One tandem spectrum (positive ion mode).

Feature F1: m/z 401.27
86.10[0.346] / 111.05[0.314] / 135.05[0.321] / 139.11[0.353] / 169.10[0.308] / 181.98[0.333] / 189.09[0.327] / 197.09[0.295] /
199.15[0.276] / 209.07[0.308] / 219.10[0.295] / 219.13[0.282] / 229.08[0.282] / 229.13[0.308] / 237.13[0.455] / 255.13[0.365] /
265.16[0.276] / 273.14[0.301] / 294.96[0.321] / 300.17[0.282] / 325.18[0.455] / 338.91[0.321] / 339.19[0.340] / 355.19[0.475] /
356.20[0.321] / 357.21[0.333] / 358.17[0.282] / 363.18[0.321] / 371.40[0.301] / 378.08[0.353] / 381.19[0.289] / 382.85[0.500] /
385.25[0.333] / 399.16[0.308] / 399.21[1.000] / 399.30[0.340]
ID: Best ion formula, uncertain: C25H37O4+. RT 4.7 min.

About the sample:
Sample origin: Cyanobacteria
Mass spectrometer: maXis
Preparation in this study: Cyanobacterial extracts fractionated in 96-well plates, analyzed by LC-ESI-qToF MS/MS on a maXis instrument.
This injection: method: LC-ESI-qToF MS/MS, maXis
Data set: Cyanobacteria
